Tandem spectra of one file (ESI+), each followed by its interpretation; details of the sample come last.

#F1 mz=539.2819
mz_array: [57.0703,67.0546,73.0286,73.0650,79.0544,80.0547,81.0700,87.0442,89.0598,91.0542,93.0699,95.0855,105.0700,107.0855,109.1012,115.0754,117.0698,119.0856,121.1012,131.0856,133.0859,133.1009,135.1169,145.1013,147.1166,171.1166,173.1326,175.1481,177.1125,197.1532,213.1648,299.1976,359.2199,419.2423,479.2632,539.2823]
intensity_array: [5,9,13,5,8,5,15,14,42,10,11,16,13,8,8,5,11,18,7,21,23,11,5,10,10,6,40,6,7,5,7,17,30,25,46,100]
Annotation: Likely formula C26H44O10 ([M+Na]+, ion C26H44NaO10+). Estimated probability 0.77. RT 342 s.
Fragment ions: 539.2823 precursor; 359.2199 C20H32NaO4+ (loss of C6H12O6); 299.1976 C18H28NaO2+; 213.1648 C16H21+; 197.1532 C12H21O2+; 177.1125 C8H17O4+; 175.1481 C13H19+; 173.1326 C13H17+; 171.1166 C13H15+; 147.1166 C11H15+; 145.1013 C11H13+; 135.1169 C10H15+; 131.0856 C10H11+; 121.1012 C9H13+; 119.0856 C9H11+; 117.0698 C9H9+; 115.0754 C6H11O2+; 109.1012 C8H13+; 107.0855 C8H11+; 105.0700 C8H9+; 95.0855 C7H11+; 93.0699 C7H9+; 91.0542 C7H7+; 89.0598 C4H9O2+; 87.0442 C4H7O2+; 81.0700 C6H9+; 79.0544 C6H7+; 73.0650 C4H9O+; 73.0286 C3H5O2+; 67.0546 C5H7+; 57.0703 C4H9+

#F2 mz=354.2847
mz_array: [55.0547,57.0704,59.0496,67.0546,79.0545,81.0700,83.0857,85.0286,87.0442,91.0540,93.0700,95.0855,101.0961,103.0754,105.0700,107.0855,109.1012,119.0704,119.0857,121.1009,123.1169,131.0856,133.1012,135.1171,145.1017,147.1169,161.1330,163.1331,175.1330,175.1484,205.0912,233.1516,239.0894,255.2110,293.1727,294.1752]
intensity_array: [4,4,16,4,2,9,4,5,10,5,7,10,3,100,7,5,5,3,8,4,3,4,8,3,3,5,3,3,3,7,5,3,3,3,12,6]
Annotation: Tentatively CCCCOCCOCCOCOCCOCCOCCCC (C17H36O6, [M+NH4]+). Estimated probability 0.51. RT 338 s.
Ranked candidates for C17H36O6 [M+NH4]+: 0.51 CCCCOCCOCCOCOCCOCCOCCCC; 0.06 CC(C)COCCOCCOCOCCOCCOCC(C)C; 0.43 something else
Fragment ions: 175.1484 C13H19+ (loss of C4H21NO6); 147.1169 C11H15+; 119.0857 C9H11+; 109.1012 C8H13+; 107.0855 C8H11+; 105.0700 C8H9+; 103.0754 C5H11O2+; 95.0855 C7H11+; 93.0700 C7H9+; 91.0540 C7H7+; 87.0442 C4H7O2+; 85.0286 C4H5O2+; 81.0700 C6H9+; 67.0546 C5H7+; 59.0496 C3H7O+; 57.0704 C4H9+

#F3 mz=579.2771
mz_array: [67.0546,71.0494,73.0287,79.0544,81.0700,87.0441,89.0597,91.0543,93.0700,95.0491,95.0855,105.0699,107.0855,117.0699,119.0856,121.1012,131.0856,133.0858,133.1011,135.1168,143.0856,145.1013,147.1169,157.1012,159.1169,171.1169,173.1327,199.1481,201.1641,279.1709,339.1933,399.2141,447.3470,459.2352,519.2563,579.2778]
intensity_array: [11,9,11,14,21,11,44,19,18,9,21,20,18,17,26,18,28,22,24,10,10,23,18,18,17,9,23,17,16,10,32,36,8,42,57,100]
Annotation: Best ion formula, uncertain: C28H44NaO11+. Estimated probability 0.59. RT 343 s.
Fragment ions: 579.2778 precursor; 519.2563 C26H40NaO9+ (loss of C2H4O2); 459.2352 C24H36NaO7+ (loss of C4H8O4); 399.2141 C22H32NaO5+ (loss of C6H12O6); 339.1933 C20H28NaO3+; 279.1709 C18H24NaO+; 201.1641 C15H21+; 199.1481 C15H19+; 173.1327 C13H17+; 171.1169 C13H15+; 159.1169 C12H15+; 157.1012 C12H13+; 147.1169 C11H15+; 145.1013 C11H13+; 143.0856 C11H11+; 135.1168 C10H15+; 131.0856 C10H11+; 121.1012 C9H13+; 119.0856 C9H11+; 117.0699 C9H9+; 107.0855 C8H11+; 105.0699 C8H9+; 95.0855 C7H11+; 95.0491 C6H7O+; 93.0700 C7H9+; 91.0543 C7H7+; 89.0597 C4H9O2+; 87.0441 C4H7O2+; 81.0700 C6H9+; 79.0544 C6H7+; 73.0287 C3H5O2+; 71.0494 C4H7O+; 67.0546 C5H7+

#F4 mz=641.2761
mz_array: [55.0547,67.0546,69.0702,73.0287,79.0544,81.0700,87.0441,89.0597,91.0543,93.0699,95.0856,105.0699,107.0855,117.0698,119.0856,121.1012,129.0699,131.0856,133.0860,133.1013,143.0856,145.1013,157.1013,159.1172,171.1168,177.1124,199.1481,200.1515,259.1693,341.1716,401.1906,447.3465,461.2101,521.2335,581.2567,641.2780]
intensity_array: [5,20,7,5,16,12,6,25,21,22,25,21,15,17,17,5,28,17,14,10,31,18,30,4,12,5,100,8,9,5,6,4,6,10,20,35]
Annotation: Mass differences fit C2H4O2 to 581.2567. Tentative formulas, best first: C26H45N2O16+ (100% of fragment height); C38H41O9+ (95% of fragment height). If C26H45N2O16+: peaks explained: 581.2567 C24H41N2O14+, 521.2335 C22H37N2O12+, 401.1906 C18H29N2O8+, 341.1716 C16H25N2O6+, 259.1693 C17H23O2+, 199.1481 C15H19+, 177.1124 C8H17O4+, 171.1168 C13H15+, 159.1172 C12H15+, 157.1013 C12H13+, 145.1013 C11H13+, 143.0856 C11H11+, 131.0856 C10H11+, 129.0699 C10H9+, 121.1012 C9H13+, 119.0856 C9H11+, 117.0698 C9H9+, 107.0855 C8H11+, 105.0699 C8H9+, 95.0856 C7H11+, 93.0699 C7H9+, 91.0543 C7H7+, 89.0597 C4H9O2+, 87.0441 C4H7O2+, 81.0700 C6H9+, 79.0544 C6H7+, 73.0287 C3H5O2+, 69.0702 C5H9+, 67.0546 C5H7+, 55.0547 C4H7+. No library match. RT 337 s.

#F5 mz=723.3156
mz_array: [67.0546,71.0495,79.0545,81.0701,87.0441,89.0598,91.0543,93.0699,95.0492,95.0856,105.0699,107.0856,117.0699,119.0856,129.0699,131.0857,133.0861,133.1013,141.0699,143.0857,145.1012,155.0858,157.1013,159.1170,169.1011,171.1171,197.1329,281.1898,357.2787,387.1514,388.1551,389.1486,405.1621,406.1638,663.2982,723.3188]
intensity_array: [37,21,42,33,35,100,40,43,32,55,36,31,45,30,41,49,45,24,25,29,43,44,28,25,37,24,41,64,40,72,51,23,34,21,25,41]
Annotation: Likely formula C34H52O15 ([M+Na]+, ion C34H52NaO15+). This ion alone may not settle the call. Estimated probability 0.71. RT 341 s.
Fragment ions: 723.3188 precursor; 663.2982 C32H48NaO13+ (loss of C2H4O2); 406.1638 C21H26O8+•; 405.1621 C14H29O13+; 387.1514 C14H27O12+; 357.2787 C24H37O2+; 281.1898 C20H25O+; 197.1329 C15H17+; 171.1171 C13H15+; 169.1011 C13H13+; 159.1170 C12H15+; 157.1013 C12H13+; 155.0858 C12H11+; 145.1012 C11H13+; 143.0857 C11H11+; 141.0699 C11H9+; 131.0857 C10H11+; 129.0699 C10H9+; 119.0856 C9H11+; 117.0699 C9H9+; 107.0856 C8H11+; 105.0699 C8H9+; 95.0856 C7H11+; 95.0492 C6H7O+; 93.0699 C7H9+; 91.0543 C7H7+; 89.0598 C4H9O2+; 87.0441 C4H7O2+; 81.0701 C6H9+; 79.0545 C6H7+; 71.0495 C4H7O+; 67.0546 C5H7+

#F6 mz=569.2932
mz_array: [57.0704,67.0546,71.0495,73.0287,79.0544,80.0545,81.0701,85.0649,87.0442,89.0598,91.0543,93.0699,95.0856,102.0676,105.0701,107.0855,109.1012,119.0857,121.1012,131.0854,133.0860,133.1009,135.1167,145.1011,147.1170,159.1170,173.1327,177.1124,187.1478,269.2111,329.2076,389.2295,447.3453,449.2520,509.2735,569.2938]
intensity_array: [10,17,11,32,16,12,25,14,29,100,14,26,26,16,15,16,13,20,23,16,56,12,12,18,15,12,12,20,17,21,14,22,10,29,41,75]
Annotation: Mass differences fit C2H4O2 to 509.2735, C6H12O6 to 389.2295. By mass alone: 173.1327 C13H17+, 159.1170 C12H15+, 147.1170 C11H15+, 145.1011 C11H13+, 135.1167 C10H15+, 131.0854 C10H11+, 121.1012 C9H13+, 119.0857 C9H11+, 109.1012 C8H13+, 107.0855 C8H11+, 105.0701 C8H9+, 95.0856 C7H11+, 93.0699 C7H9+, 91.0543 C7H7+, 89.0598 C4H9O2+, 87.0442 C4H7O2+, 85.0649 C5H9O+, 81.0701 C6H9+, 79.0544 C6H7+, 73.0287 C3H5O2+, 71.0495 C4H7O+, 67.0546 C5H7+, 57.0704 C4H9+. Possible markers: 89.0598 (polyethylene glycol unit). Tentative formulas, best first: C27H46NaO11+ (100% of fragment height); C29H45O11+ (95% of fragment height). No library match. RT 342 s.

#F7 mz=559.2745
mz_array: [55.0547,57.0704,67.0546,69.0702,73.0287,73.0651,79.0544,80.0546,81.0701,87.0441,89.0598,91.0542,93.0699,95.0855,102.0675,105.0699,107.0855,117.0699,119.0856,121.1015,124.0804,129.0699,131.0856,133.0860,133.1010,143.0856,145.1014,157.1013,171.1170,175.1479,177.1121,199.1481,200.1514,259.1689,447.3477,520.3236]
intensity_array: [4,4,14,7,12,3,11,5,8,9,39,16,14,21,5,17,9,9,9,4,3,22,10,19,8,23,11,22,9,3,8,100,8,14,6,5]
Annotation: Best ion formula, uncertain: C27H43O12+. Estimated probability 0.70. RT 337 s.
Fragment ions: 259.1689 C17H23O2+; 199.1481 C15H19+; 177.1121 C8H17O4+; 171.1170 C13H15+; 157.1013 C12H13+; 145.1014 C11H13+; 143.0856 C11H11+; 131.0856 C10H11+; 129.0699 C10H9+; 119.0856 C9H11+; 117.0699 C9H9+; 107.0855 C8H11+; 105.0699 C8H9+; 95.0855 C7H11+; 93.0699 C7H9+; 91.0542 C7H7+; 89.0598 C4H9O2+; 87.0441 C4H7O2+; 81.0701 C6H9+; 79.0544 C6H7+; 73.0287 C3H5O2+; 69.0702 C5H9+; 67.0546 C5H7+

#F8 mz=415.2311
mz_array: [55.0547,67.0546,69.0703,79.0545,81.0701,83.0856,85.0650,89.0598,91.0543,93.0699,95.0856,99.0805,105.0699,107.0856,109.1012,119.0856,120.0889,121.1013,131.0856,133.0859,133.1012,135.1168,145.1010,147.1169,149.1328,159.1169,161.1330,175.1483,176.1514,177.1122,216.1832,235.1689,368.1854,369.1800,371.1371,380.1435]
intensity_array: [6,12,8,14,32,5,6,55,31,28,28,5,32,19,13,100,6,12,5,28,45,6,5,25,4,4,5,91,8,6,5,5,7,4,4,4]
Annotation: Likely formula C21H34O8 ([M+H]+, ion C21H35O8+). Estimated probability 0.85. RT 342 s.
Ranked candidates for C21H34O8 [M+H]+: 0.11 CC(=O)OC(C)C=CC1=C(C)CC(OC2OC(CO)C(O)C(O)C2O)CC1(C)C (in silico); 0.89 something else
Fragment ions: 235.1689 C15H23O2+ (loss of C6H12O6); 177.1122 C8H17O4+; 175.1483 C13H19+; 161.1330 C12H17+; 159.1169 C12H15+; 149.1328 C11H17+; 147.1169 C11H15+; 145.1010 C11H13+; 135.1168 C10H15+; 131.0856 C10H11+; 121.1013 C9H13+; 119.0856 C9H11+; 109.1012 C8H13+; 107.0856 C8H11+; 105.0699 C8H9+; 99.0805 C6H11O+; 95.0856 C7H11+; 93.0699 C7H9+; 91.0543 C7H7+; 89.0598 C4H9O2+; 85.0650 C5H9O+; 83.0856 C6H11+; 81.0701 C6H9+; 79.0545 C6H7+; 69.0703 C5H9+; 67.0546 C5H7+; 55.0547 C4H7+

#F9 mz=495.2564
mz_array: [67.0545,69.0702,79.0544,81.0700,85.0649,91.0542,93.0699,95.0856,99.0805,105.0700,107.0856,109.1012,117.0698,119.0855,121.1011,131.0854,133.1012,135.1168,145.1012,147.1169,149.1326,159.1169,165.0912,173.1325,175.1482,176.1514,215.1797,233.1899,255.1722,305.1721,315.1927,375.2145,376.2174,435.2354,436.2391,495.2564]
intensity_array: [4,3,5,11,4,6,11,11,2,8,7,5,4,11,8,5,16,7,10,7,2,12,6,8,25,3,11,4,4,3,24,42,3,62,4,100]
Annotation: Likely formula C24H40O9 ([M+Na]+, ion C24H40NaO9+). Estimated probability 0.79. RT 340 s.
Fragment ions: 495.2564 precursor; 435.2354 C22H36NaO7+ (loss of C2H4O2); 375.2145 C20H32NaO5+ (loss of C4H8O4); 315.1927 C18H28NaO3+ (loss of C6H12O6); 305.1721 C16H26NaO4+ (loss of C8H14O5); 255.1722 C16H24NaO+; 233.1899 C16H25O+; 215.1797 C16H23+; 175.1482 C13H19+; 173.1325 C13H17+; 165.0912 C10H13O2+; 159.1169 C12H15+; 147.1169 C11H15+; 145.1012 C11H13+; 135.1168 C10H15+; 131.0854 C10H11+; 121.1011 C9H13+; 119.0855 C9H11+; 117.0698 C9H9+; 109.1012 C8H13+; 107.0856 C8H11+; 105.0700 C8H9+; 95.0856 C7H11+; 93.0699 C7H9+; 91.0542 C7H7+; 85.0649 C5H9O+; 81.0700 C6H9+; 79.0544 C6H7+; 69.0702 C5H9+; 67.0545 C5H7+

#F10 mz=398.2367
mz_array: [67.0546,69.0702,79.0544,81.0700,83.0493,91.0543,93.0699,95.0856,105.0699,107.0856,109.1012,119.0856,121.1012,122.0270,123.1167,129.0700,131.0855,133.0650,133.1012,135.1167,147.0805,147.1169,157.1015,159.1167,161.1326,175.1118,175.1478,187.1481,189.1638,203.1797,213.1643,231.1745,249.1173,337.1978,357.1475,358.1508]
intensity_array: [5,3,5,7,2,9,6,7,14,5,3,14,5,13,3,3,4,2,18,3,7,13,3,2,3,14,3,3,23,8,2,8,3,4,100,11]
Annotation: Best ion formula, uncertain: C21H36NO4S+. A better scan would help confirm this. Much of the strong signal is not assigned to this ion. RT 341 s.

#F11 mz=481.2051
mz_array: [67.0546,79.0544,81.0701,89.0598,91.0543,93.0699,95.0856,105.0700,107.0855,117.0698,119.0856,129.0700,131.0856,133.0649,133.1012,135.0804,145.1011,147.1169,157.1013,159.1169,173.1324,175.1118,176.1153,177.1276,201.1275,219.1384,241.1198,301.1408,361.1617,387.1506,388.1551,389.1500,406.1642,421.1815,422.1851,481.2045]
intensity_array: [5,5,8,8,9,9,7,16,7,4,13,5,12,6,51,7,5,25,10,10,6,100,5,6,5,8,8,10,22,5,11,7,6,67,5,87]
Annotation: Likely formula C22H34O10 ([M+Na]+, ion C22H34NaO10+). Estimated probability 0.76. RT 341 s.
Fragment ions: 481.2045 precursor; 421.1815 C20H30NaO8+ (loss of C2H4O2); 361.1617 C18H26NaO6+ (loss of C4H8O4); 301.1408 C16H22NaO4+ (loss of C6H12O6); 241.1198 C14H18NaO2+; 219.1384 C14H19O2+; 201.1275 C14H17O+; 177.1276 C12H17O+; 175.1118 C12H15O+; 173.1324 C13H17+; 159.1169 C12H15+; 157.1013 C12H13+; 147.1169 C11H15+; 145.1011 C11H13+; 135.0804 C9H11O+; 133.0649 C9H9O+; 131.0856 C10H11+; 129.0700 C10H9+; 119.0856 C9H11+; 117.0698 C9H9+; 107.0855 C8H11+; 105.0700 C8H9+; 95.0856 C7H11+; 93.0699 C7H9+; 91.0543 C7H7+; 89.0598 C4H9O2+; 81.0701 C6H9+; 79.0544 C6H7+; 67.0546 C5H7+

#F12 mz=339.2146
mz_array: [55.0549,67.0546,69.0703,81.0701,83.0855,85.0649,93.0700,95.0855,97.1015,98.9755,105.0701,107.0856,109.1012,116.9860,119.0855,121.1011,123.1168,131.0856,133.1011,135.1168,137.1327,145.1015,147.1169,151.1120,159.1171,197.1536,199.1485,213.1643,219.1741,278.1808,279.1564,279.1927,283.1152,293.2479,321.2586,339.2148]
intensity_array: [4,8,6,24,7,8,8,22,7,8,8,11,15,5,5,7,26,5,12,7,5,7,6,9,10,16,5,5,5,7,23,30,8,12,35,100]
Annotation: Likely formula C17H32O5 ([M+Na]+, ion C17H32NaO5+). Estimated probability 0.93. RT 337 s.
Fragment ions: 339.2148 precursor; 279.1927 C15H28NaO3+ (loss of C2H4O2); 279.1564 C14H24NaO4+ (loss of C3H8O); 219.1741 C15H23O+ (loss of C2H9NaO4); 213.1643 C16H21+ (loss of CH11NaO5); 199.1485 C15H19+ (loss of C2H13NaO5); 197.1536 C12H21O2+ (loss of C5H11NaO3); 159.1171 C12H15+ (loss of C5H17NaO5); 151.1120 C10H15O+ (loss of C7H17NaO4); 147.1169 C11H15+ (loss of C6H17NaO5); 145.1015 C11H13+ (loss of C6H19NaO5); 137.1327 C10H17+; 135.1168 C10H15+; 131.0856 C10H11+; 123.1168 C9H15+; 121.1011 C9H13+; 119.0855 C9H11+; 109.1012 C8H13+; 107.0856 C8H11+; 105.0701 C8H9+; 97.1015 C7H13+; 95.0855 C7H11+; 93.0700 C7H9+; 85.0649 C5H9O+; 83.0855 C6H11+; 81.0701 C6H9+; 69.0703 C5H9+; 67.0546 C5H7+; 55.0549 C4H7+

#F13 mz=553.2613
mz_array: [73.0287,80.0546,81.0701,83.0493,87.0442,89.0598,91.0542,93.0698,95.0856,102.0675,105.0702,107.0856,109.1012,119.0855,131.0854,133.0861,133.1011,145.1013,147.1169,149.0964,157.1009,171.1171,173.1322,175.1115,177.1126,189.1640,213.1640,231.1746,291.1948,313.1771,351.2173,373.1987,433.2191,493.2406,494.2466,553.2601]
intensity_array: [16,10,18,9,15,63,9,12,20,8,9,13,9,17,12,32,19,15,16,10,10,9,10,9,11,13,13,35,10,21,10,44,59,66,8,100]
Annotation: Likely formula C26H42O11 ([M+Na]+, ion C26H42NaO11+). Estimated probability 0.89. RT 344 s.
Fragment ions: 553.2601 precursor; 493.2406 C24H38NaO9+ (loss of C2H4O2); 433.2191 C22H34NaO7+ (loss of C4H8O4); 373.1987 C20H30NaO5+ (loss of C6H12O6); 351.2173 C20H31O5+; 313.1771 C18H26NaO3+; 291.1948 C18H27O3+; 231.1746 C16H23O+; 213.1640 C16H21+; 189.1640 C14H21+; 177.1126 C8H17O4+; 175.1115 C12H15O+; 173.1322 C13H17+; 171.1171 C13H15+; 157.1009 C12H13+; 149.0964 C10H13O+; 147.1169 C11H15+; 145.1013 C11H13+; 131.0854 C10H11+; 119.0855 C9H11+; 109.1012 C8H13+; 107.0856 C8H11+; 105.0702 C8H9+; 95.0856 C7H11+; 93.0698 C7H9+; 91.0542 C7H7+; 89.0598 C4H9O2+; 87.0442 C4H7O2+; 83.0493 C5H7O+; 81.0701 C6H9+; 73.0287 C3H5O2+

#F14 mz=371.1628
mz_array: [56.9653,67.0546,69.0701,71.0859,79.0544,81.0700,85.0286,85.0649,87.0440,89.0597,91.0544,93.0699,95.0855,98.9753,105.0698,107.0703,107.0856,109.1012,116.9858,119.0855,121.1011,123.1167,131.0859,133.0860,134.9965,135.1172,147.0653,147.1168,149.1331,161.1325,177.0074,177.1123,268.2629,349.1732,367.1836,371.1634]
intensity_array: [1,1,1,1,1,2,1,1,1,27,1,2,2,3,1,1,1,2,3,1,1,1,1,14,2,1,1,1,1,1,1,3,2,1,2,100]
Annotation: Best ion formula, uncertain: C18H28O6P+. Possibly formed in the source. Estimated probability 0.50. RT 344 s.
Fragment ions: 371.1634 precursor; 135.1172 C10H15+; 121.1011 C9H13+; 119.0855 C9H11+; 109.1012 C8H13+; 107.0856 C8H11+; 107.0703 C4H11O3+; 95.0855 C7H11+; 93.0699 C7H9+; 89.0597 C4H9O2+; 87.0440 C4H7O2+; 85.0286 C4H5O2+; 81.0700 C6H9+; 67.0546 C5H7+

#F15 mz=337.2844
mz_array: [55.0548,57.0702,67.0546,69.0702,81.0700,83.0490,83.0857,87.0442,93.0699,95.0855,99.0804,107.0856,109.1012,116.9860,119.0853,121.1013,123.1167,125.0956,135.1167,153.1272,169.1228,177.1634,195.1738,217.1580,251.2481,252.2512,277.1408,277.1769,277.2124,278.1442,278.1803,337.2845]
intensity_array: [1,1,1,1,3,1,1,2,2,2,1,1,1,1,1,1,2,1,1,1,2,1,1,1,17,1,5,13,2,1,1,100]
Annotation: Best ion formula, uncertain: C20H37N2O2+. Estimated probability 0.51. RT 342 s.
Fragment ions: 337.2845 precursor; 251.2481 C16H31N2+ (loss of C4H6O2); 195.1738 C13H23O+ (loss of C7H14N2O); 177.1634 C13H21+ (loss of C7H16N2O2); 169.1228 C10H17O2+ (loss of C10H20N2); 135.1167 C10H15+; 123.1167 C9H15+; 121.1013 C9H13+; 119.0853 C9H11+; 109.1012 C8H13+; 107.0856 C8H11+; 95.0855 C7H11+; 93.0699 C7H9+; 87.0442 C4H7O2+; 83.0857 C6H11+; 83.0490 C5H7O+; 81.0700 C6H9+; 69.0702 C5H9+; 67.0546 C5H7+; 57.0702 C4H9+

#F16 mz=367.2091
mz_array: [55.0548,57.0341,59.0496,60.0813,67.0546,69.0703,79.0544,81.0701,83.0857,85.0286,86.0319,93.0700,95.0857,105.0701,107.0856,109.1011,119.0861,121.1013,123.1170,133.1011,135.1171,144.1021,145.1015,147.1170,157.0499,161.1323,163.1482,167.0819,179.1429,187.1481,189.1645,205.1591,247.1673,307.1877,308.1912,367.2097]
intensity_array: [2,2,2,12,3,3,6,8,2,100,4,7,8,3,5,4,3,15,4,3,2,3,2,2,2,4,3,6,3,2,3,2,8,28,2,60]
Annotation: Likely formula C18H32O6 ([M+Na]+, ion C18H32NaO6+). A better scan would help confirm this. Estimated probability 0.88. RT 338 s.
Fragment ions: 367.2097 precursor; 307.1877 C16H28NaO4+ (loss of C2H4O2); 247.1673 C14H24NaO2+ (loss of C4H8O4); 161.1323 C12H17+; 121.1013 C9H13+; 109.1011 C8H13+; 107.0856 C8H11+; 95.0857 C7H11+; 93.0700 C7H9+; 85.0286 C4H5O2+; 81.0701 C6H9+; 79.0544 C6H7+

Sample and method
Organism: Homo sapiens
MS platform: Q Exactive
Study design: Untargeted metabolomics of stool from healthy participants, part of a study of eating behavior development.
Material: stool
Clinical group: healthy
Method: C18 RP-UHPLC, Q Exactive, positive mode
Extract: ethanol-water (9:1)
Data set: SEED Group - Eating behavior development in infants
Keywords: Metabolomics
MassIVE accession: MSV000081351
